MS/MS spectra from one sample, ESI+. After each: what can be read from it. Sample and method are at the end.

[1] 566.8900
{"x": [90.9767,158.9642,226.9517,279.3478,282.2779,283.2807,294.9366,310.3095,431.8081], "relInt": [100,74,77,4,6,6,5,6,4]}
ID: Likely inorganic or metal-containing ion. RT 18.9 min.

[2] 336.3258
{"x": [53.9544,55.0552,64.9778,67.0545,72.0811,90.9766,92.1069,95.0860,98.0601,139.0425,158.9642,200.8636,266.1909,336.3260], "relInt": [4,5,6,5,28,26,4,6,27,4,10,5,8,100], "annotation": ["","C4H7+","","C5H7+","C4H10N+","","","C7H11+","C5H8NO+","","","","","C22H42NO+ precursor"]}
ID: Tentative composition C22H42NO+. Likely class: Pyrrolidines. RT 18.9 min.

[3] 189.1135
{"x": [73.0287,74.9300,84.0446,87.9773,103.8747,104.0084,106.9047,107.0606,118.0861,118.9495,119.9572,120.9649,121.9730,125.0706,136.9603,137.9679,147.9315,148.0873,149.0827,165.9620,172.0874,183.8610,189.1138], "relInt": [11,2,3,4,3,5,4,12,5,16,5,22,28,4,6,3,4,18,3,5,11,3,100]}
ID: Tentative composition C10H13N4+. This scan alone may not settle the call. RT 19.1 min.

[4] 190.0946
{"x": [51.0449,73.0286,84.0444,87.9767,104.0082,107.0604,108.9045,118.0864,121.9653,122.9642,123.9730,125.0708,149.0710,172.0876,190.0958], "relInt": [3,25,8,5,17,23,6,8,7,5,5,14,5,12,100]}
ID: Low-mass fragments fit 125.0708 C6H9N2O+, 118.0864 C5H12NO2+, 107.0604 C6H7N2+, 84.0444 C4H6NO+. Often a marker: 84.0444 (glutamate or glutamine fragment); isomers are possible. RT 19.1 min.

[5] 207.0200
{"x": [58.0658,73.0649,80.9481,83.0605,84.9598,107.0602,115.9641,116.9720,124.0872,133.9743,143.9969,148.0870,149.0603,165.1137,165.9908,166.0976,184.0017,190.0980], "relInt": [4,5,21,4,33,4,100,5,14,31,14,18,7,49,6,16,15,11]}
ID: No confident match or formula. RT 19.0 min.

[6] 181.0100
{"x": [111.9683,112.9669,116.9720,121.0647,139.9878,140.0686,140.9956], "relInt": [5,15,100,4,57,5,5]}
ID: Likely inorganic or metal-containing ion. This scan alone may not settle the call. RT 18.9 min.

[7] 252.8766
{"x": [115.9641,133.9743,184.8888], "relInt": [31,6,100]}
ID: Likely inorganic or metal-containing ion. RT 18.9 min.

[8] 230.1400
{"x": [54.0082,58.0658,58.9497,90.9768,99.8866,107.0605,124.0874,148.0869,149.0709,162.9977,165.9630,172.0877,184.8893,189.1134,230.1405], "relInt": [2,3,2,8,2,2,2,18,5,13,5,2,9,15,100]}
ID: Tentative composition C12H16N5+. RT 18.8 min.

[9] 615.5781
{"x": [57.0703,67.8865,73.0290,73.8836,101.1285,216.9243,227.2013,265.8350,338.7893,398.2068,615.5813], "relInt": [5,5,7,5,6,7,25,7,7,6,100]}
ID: Tentative composition C38H76N2NaO2+. This ion alone may not settle the call. RT 19.0 min.

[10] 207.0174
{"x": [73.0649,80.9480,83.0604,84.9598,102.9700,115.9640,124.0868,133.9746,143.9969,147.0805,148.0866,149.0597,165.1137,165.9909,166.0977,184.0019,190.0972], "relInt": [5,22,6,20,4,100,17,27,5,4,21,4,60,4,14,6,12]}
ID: Low-mass fragments fit 83.0604 C4H7N2+. RT 19.1 min.

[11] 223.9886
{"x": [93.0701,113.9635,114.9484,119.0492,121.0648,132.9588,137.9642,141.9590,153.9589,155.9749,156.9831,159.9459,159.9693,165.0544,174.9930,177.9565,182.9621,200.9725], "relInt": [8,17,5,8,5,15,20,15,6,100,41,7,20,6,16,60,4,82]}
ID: Likely inorganic or metal-containing ion. RT 19.0 min.

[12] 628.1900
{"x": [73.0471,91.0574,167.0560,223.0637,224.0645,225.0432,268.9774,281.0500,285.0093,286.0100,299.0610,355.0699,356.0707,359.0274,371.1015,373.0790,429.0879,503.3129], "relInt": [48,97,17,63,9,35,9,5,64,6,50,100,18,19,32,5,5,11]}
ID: Likely siloxane background ion. RT 19.1 min.

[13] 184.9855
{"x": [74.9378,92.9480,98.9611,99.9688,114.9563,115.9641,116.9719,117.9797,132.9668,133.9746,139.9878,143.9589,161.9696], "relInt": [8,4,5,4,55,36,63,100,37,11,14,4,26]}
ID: Likely inorganic or metal-containing ion. RT 19.1 min.

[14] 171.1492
{"x": [55.0547,72.0447,83.0856,89.0710,130.0611,148.9766,171.1492], "relInt": [4,54,13,75,22,12,100], "annotation": ["C4H7+","C3H6NO+ (loss of C6H13N)","C6H11+ (loss of C3H8N2O)","C3H9N2O+ (loss of C6H10)","","","C9H19N2O+ precursor"]}
ID: Ion C9H19N2O+, likely [M+H]+ of C9H18N2O; structure open. RT 18.9 min.
Chance of each structure for C9H18N2O [M+H]+: 16% 3-Cyclohexyl-1,1-dimethylurea, CN(C)C(=O)NC1CCCCC1 | 84% other

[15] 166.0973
{"x": [83.0606,84.9597,102.9703,107.0603,124.0869,125.0709,125.0821,148.0867,166.0973], "relInt": [8,33,7,13,100,8,13,19,41], "annotation": ["C4H7N2+ (loss of C4H5NO)","","","C6H7N2+ (loss of C2H5NO)","C6H10N3+ (loss of C2H2O)","C6H9N2O+ (loss of C2H3N)","","C8H10N3+ (loss of H2O)","C8H12N3O+ precursor"]}
ID: Ion C8H12N3O+, likely [M+H]+ of C8H11N3O; structure open. RT 19.1 min.
Chance of each structure for C8H11N3O [M+H]+: 8% N-(2,4-diaminophenyl)acetamide, CC(=O)Nc1ccc(N)cc1N | 5% CC(=O)Nc1cnc(C)nc1C (in silico) | 3% N-(2,5-dimethylpyrimidin-4-yl)acetamide, CC(=O)Nc1nc(C)ncc1C (in silico) | 84% other

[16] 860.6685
{"x": [57.0703,69.0703,71.0860,73.0651,85.1014,87.0441,89.0597,117.0910,133.0859,153.0182,171.0284,177.1121,179.0339], "relInt": [25,6,19,5,15,14,100,12,51,7,4,5,6], "annotation": ["C4H9+","C5H9+","C5H11+","C4H9O+","C6H13+","C4H7O2+","C4H9O2+","C6H13O2+","C6H13O3+","C7H5O4+","C7H7O5+","C8H17O4+","C9H7O4+"]}
ID: Tentatively CCCCCCCCCCCCCCCCCCOCCOCCOCCOCCOCCOCCOCCOCCOCCOCCOCCOCCOCCO or a related isomer (C44H90O14, [M+NH4]+). Likely class: Organooxygen compounds. RT 19.1 min.
Chance of each structure for C44H90O14 [M+NH4]+: 57% CCCCCCCCCCCCCCCCCCOCCOCCOCCOCCOCCOCCOCCOCCOCCOCCOCCOCCOCCO | 43% other

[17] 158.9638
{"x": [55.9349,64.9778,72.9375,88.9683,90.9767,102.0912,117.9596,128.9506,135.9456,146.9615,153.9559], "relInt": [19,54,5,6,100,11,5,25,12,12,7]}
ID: Likely inorganic or metal-containing ion. RT 19.1 min.

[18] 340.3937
{"x": [57.0703,60.0450,67.9447,70.0655,71.0859,79.8699,175.2016,208.8384,254.2842,280.2988,298.3091,338.7053,340.3939], "relInt": [7,1,1,3,4,1,1,1,10,1,4,1,100], "annotation": ["C4H9+","","","","C5H11+","","","","C17H36N+ (loss of C6H14)","","","","C23H50N+ precursor"]}
ID: Tentative composition C23H50N+. Likely class: Organonitrogen compounds. RT 18.8 min.

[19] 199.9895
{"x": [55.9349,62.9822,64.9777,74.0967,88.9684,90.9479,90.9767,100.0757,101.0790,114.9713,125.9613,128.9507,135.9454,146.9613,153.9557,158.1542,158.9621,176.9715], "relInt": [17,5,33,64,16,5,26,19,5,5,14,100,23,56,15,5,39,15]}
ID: Likely inorganic or metal-containing ion. RT 19.1 min.

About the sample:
MS platform: Q-Exactive plus
Method: MS1 resolution 17K, TOP8
Material: NIH standard mixture
Dose: concentration level 1
Run type: standard
Dataset: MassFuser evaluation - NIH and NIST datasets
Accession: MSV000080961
